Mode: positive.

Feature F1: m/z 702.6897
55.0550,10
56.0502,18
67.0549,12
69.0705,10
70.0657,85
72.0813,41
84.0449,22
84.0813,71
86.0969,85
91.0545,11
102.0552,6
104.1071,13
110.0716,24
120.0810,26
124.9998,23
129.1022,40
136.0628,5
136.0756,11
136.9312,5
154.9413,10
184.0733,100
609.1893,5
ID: By mass alone: 120.0810 C8H10N+, 86.0969 C5H12N+, 84.0813 C5H10N+, 72.0813 C4H10N+, 70.0657 C4H8N+. Often a marker: 120.0810 (phenylalanine immonium), 84.0813 (lysine or pipecolate immonium), 70.0657 (proline immonium); isomers are possible. RT 5.9 min.

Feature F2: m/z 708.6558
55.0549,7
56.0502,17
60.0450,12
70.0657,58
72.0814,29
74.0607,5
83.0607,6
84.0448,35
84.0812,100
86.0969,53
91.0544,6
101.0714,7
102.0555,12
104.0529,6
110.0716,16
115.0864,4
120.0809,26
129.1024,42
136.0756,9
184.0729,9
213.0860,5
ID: By mass alone: 86.0969 C5H12N+, 84.0812 C5H10N+, 84.0448 C4H6NO+, 72.0814 C4H10N+, 70.0657 C4H8N+. Often a marker: 84.0812 (lysine or pipecolate immonium), 84.0448 (glutamate or glutamine fragment), 70.0657 (proline immonium); isomers are possible. RT 6.0 min.

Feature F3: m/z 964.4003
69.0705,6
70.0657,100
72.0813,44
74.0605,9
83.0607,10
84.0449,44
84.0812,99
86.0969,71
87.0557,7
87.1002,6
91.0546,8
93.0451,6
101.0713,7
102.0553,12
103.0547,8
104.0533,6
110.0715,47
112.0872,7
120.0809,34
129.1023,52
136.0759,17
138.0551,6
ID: By mass alone: 86.0969 C5H12N+, 84.0812 C5H10N+, 84.0449 C4H6NO+, 72.0813 C4H10N+, 70.0657 C4H8N+. Often a marker: 84.0812 (lysine or pipecolate immonium), 84.0449 (glutamate or glutamine fragment), 70.0657 (proline immonium); isomers are possible. RT 6.0 min.

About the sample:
Species: Mus musculus
Instrument: Q Exactive
Material: heart slices
Extract: methanol-water (1:1)
Method: C8 column, positive mode, Q Exactive
Latitude and longitude as deposited: 35.19 N, 97.44 W
Project: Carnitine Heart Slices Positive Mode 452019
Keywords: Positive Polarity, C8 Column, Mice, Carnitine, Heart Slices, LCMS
